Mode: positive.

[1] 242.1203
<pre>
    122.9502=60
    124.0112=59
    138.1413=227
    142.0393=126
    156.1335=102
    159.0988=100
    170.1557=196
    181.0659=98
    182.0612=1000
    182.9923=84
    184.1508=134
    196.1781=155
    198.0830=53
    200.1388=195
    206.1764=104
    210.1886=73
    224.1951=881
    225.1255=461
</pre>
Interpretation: Tentative composition C12H20NO2S+. This scan alone may not settle the call. Much of the strong signal is not assigned to this ion. Retention 10.9 min.

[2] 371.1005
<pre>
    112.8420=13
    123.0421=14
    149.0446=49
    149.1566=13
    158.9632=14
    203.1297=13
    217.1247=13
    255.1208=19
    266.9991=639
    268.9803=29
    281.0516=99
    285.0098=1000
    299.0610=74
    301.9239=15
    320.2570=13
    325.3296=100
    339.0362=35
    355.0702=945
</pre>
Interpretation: Likely siloxane background ion. This scan alone may not settle the call. (p = 0.93). Retention 11.1 min.

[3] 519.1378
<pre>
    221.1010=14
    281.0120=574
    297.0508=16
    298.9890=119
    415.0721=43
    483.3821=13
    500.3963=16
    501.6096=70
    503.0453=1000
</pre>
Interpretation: Likely siloxane background ion. This scan alone may not settle the call. (p = 0.93). Retention 11.1 min.

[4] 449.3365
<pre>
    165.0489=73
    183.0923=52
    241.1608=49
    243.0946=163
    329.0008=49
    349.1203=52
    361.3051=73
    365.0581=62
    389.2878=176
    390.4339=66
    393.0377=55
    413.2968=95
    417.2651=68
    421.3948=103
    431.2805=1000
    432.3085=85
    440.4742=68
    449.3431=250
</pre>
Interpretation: Tentative composition C26H45N2O4+. This scan alone may not settle the call. Much of the strong signal is not assigned to this ion. Retention 11.3 min.

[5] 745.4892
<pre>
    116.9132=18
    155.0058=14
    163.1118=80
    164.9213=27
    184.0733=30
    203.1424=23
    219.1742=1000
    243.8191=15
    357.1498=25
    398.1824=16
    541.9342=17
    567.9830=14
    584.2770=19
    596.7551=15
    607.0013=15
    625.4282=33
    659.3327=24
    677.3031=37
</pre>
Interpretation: [M+NH4]+ of C44H61N3O6; a weak lead is CC(C)(C)c1cc(O)ccc1Cn1c(=O)n(Cc2cc(C(C)(C)C)c(O)c(C(C)(C)C)c2)c(=O)n(Cc2cc(C(C)(C)C)c(O)c(C(C)(C)C)c2)c1=O or something close to it. This ion alone may not settle the call. (p = 0.51). Retention 10.9 min.
Annotated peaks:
  219.1742: C15H23O+
  163.1118: C11H15O+

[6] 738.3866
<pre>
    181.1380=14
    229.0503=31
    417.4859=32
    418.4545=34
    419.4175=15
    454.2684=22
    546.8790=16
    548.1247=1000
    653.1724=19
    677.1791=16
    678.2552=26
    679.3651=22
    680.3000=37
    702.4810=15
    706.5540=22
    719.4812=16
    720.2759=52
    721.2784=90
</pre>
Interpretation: Tentative composition C42H57KN3O6+. This ion alone may not settle the call. Much of the strong signal is not assigned to this ion. Retention 10.6 min.

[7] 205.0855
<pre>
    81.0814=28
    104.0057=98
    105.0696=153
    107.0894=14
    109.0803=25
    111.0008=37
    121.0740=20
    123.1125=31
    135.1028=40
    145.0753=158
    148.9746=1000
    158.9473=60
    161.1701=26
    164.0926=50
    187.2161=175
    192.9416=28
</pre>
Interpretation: Tentative composition C12H13O3+. This scan alone may not settle the call. Much of the strong signal is not assigned to this ion. Retention 11.2 min.

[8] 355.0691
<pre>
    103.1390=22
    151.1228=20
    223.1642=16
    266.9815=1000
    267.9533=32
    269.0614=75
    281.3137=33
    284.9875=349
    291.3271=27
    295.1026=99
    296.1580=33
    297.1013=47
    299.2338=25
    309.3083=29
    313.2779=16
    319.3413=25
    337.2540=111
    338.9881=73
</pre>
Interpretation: Likely siloxane background ion. This scan alone may not settle the call. (p = 0.93). Retention 11.1 min.

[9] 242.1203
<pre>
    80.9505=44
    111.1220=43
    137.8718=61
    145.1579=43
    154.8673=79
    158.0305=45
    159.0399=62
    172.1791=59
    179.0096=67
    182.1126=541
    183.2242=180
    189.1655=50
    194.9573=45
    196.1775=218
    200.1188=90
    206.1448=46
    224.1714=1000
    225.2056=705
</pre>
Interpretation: Tentative composition C12H20NO2S+. This scan alone may not settle the call. Much of the strong signal is not assigned to this ion. Retention 10.6 min.

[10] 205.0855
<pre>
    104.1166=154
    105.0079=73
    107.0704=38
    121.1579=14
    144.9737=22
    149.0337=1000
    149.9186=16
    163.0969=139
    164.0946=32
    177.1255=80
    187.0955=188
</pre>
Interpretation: Tentative composition C12H13O3+. Much of the strong signal is not assigned to this ion. Retention 10.8 min.

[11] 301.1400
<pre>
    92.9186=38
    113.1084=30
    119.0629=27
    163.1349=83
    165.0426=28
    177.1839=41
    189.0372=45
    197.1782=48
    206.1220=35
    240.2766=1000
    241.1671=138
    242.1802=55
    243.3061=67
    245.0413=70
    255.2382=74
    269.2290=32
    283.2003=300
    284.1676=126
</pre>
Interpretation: The ion is C16H22NaO4+. This ion alone may not settle the call. Retention 11.2 min.

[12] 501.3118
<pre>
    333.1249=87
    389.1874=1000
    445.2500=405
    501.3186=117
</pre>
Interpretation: Likely formula C30H45O4P ([M+H]+, ion C30H46O4P+). (p = 0.78). Retention 11.4 min.
Chance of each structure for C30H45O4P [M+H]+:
  CC1c2cc(C(C)(C)C)cc(C(C)(C)C)c2OP(=O)(O)Oc2c1cc(C(C)(C)C)cc2C(C)(C)C: 0.22
  Cc1c(C(C)(C)C)cc(C(C)(C)C)c2c1-c1c(C)c(C(C)(C)C)cc(C(C)(C)C)c1OP(=O)(O)O2: 0.06
  CC(C)(C)c1cc2c(c(C(C)(C)C)c1)OP(=O)(O)Oc1c(cc(C(C)(C)C)cc1C(C)(C)C)CC2: 0.04
  none of these: 0.68
Annotated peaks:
  501.3186: C30H46O4P+ (precursor)
  445.2500: C26H38O4P+ (C4H8 lost)
  389.1874: C22H30O4P+
  333.1249: C18H22O4P+

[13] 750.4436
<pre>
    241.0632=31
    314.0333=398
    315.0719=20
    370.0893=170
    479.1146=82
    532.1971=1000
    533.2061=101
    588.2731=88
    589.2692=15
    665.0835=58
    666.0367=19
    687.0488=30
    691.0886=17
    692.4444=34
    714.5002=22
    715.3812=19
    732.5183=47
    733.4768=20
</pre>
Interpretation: Tentative composition C44H61N3NaO6+. This scan alone may not settle the call. Much of the strong signal is not assigned to this ion. Retention 11.0 min.

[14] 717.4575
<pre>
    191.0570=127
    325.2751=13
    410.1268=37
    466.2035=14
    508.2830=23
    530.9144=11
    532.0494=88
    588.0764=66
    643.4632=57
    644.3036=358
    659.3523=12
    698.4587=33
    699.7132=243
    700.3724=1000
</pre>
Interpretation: Tentative composition C42H61N4O6+. This scan alone may not settle the call. Much of the strong signal is not assigned to this ion. Retention 10.6 min.

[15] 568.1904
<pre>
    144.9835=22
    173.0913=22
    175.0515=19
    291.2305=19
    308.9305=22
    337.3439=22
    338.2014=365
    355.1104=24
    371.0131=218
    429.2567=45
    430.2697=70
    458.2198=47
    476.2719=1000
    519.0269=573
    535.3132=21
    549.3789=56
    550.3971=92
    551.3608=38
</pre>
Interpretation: Likely siloxane background ion. This scan alone may not settle the call. (p = 0.93). Retention 11.2 min.

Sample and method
Organism: Homo sapiens
Acquired on: LTQ Velos ETD
Clinical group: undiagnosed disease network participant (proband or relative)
Method: LC-MS/MS lipidomics, positive mode
Material: blood plasma
Data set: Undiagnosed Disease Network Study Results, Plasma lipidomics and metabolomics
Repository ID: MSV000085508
